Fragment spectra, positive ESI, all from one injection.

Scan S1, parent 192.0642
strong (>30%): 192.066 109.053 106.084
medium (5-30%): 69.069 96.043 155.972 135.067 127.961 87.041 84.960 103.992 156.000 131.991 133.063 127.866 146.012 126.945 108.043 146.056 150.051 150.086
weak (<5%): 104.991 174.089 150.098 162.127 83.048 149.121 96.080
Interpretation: Tentative composition C10H10NO3+. Elutes at 4.1 min.

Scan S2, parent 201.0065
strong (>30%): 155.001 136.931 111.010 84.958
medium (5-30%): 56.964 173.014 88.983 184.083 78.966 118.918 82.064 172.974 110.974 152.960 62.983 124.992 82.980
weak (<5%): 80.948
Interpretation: Probably not a sample metabolite as such: calcium adduct ion, CaC3H12NO4Cl+. Elutes at 4.1 min.

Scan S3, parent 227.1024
strong (>30%): 70.065 [C4H8N+] 181.097 [C9H13N2O2+ (loss of CH2O2)]
medium (5-30%): 209.091 [C10H13N2O3+ (loss of H2O)] 84.044 [C4H6NO+] 118.920 134.938 194.992 208.928 128.985 194.950 118.944 156.101 [C8H14NO2+ (loss of C2HNO2)] 180.891 194.936 155.070 [C8H11O3+ (loss of C2H4N2O)] 162.904 102.052
weak (<5%): 110.974 70.891 84.958
Interpretation: C10H15N2O4+; most likely C10H14N2O4 as [M+H]+. No structure assigned. Class: Carboxylic acids and derivatives. Elutes at 4.3 min.

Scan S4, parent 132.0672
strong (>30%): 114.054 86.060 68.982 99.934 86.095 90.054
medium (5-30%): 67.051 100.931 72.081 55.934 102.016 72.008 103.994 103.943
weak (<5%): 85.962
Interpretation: Unassigned. Elutes at 4.3 min.

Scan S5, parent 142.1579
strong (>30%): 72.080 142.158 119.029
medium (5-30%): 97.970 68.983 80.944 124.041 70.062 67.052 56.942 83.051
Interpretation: Tentative composition C9H20N+. Elutes at 4.5 min.

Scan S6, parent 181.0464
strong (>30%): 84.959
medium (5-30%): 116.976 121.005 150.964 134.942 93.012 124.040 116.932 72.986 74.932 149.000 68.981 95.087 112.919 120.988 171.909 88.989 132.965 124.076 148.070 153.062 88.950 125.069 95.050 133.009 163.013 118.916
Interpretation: Unknown. Elutes at 4.5 min.

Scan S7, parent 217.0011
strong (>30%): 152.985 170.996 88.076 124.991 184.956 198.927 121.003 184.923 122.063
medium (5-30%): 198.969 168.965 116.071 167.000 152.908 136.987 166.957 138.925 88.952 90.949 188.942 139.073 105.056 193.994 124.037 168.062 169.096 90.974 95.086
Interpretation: Mass differences fit CH2O2 to 170.996, CH2O2 + H2O to 152.985. Elutes at 4.5 min.

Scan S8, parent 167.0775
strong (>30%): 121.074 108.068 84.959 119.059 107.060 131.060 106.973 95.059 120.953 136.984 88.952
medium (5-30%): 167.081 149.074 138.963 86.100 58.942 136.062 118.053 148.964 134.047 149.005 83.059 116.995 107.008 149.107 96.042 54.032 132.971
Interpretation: Not annotated. Elutes at 4.6 min.

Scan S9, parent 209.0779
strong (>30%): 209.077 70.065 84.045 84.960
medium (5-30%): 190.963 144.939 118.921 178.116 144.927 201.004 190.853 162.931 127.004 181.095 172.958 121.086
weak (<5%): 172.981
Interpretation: Unassigned. Elutes at 4.6 min.

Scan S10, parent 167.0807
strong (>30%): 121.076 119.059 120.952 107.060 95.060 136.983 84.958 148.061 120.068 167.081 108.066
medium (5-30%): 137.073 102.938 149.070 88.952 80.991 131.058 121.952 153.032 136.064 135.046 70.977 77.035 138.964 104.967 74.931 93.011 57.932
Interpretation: C8H11N2O2+; most likely C8H10N2O2 as [M+H]+. No structure assigned. Elutes at 4.6 min.

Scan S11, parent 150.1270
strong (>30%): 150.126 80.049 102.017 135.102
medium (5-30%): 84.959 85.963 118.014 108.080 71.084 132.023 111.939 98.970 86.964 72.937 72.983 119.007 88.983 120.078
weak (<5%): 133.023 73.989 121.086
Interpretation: Ion formula C10H16N+; adduct and structure open. Elutes at 4.6 min.

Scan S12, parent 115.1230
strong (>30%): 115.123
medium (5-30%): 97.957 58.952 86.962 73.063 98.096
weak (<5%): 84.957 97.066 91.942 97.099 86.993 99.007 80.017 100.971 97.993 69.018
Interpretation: C6H15N2+; most likely C6H14N2 as [M+H]+. No structure assigned. Elutes at 4.6 min.

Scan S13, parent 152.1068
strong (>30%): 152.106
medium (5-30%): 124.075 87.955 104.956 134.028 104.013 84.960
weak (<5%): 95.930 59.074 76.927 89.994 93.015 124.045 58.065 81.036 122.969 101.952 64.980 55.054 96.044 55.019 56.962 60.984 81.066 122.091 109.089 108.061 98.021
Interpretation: C9H14NO+; most likely C9H13NO as [M+H]+. No structure assigned. Elutes at 4.7 min.

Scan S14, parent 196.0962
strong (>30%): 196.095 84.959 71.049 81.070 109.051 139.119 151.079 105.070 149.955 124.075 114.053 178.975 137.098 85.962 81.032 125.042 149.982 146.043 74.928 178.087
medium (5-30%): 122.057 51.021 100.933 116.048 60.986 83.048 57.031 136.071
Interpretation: C10H14NO3+; most likely C10H13NO3 as [M+H]+. No structure assigned. Much of the strong signal is not assigned to this ion. Elutes at 4.9 min.

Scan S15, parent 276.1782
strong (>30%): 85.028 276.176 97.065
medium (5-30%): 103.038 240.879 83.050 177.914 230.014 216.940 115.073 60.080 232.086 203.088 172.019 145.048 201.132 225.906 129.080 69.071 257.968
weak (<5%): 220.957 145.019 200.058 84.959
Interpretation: Tentative formulas, best first: C13H26NO5+, score 0.35. Elutes at 4.9 min.

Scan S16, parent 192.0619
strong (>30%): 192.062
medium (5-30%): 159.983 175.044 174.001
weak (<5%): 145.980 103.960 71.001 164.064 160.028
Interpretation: Ion formula C8H11NNaO3+; adduct and structure open. This ion alone may not settle the call. Elutes at 4.9 min.

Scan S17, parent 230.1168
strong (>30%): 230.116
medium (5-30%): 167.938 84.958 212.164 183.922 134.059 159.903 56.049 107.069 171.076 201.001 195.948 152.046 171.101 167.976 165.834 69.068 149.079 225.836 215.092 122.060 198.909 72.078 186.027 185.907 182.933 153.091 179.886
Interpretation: No annotation. Elutes at 4.9 min.

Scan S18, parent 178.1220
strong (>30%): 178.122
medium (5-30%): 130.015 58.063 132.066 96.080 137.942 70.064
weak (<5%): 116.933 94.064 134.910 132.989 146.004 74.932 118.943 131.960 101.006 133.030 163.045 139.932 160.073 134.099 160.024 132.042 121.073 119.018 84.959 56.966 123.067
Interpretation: C11H16NO+; most likely C11H15NO as [M+H]+. No structure assigned. Elutes at 5.0 min.

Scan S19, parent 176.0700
strong (>30%): 176.070 [C10H10NO2+ (precursor)] 108.043 [C6H6NO+ (loss of C4H4O)]
medium (5-30%): 148.073 133.053 158.061 [C10H8NO+ (loss of H2O)] 112.990 81.033 [C5H5O+ (loss of C5H5NO)] 122.057 80.048 [C5H6N+ (loss of C5H4O2)] 95.050 [C6H7O+ (loss of C4H3NO)] 129.068
weak (<5%): 152.983 85.965 118.012 78.985 53.038 [C4H5+] 88.907
Interpretation: C10H10NO2+; most likely C10H9NO2 as [M+H]+. No structure assigned. Elutes at 5.0 min.
Structure candidates for C10H9NO2 [M+H]+, most likely first: 0.06 5-(furan-2-ylmethyl)-1H-pyrrole-2-carbaldehyde, O=Cc1ccc(Cc2ccco2)[nH]1; 0.04 2,5-dimethylisoindole-4,7-dione, CC1=CC(=O)c2cn(C)cc2C1=O; 0.90 something else

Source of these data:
Organism: Mus musculus
MS platform: 6545 Q-TOF LC/MS
Preparation in this study: BALF extracted with chloroform-methanol-water (1:3:1); Agilent 6545 Q-TOF, Poroshell 120 SB-C18 reversed-phase column, positive ESI mode, MS1 threshold 1E4, MS2 1E3.
Latitude and longitude as deposited: 40.00 N, 83.02 W
Health: ARDS
Treatment: ARDS, engineered EVs (IL10)
Extract: chloroform-methanol-water (1:3:1)
Material: bronchoalveolar lavage fluid
Dataset: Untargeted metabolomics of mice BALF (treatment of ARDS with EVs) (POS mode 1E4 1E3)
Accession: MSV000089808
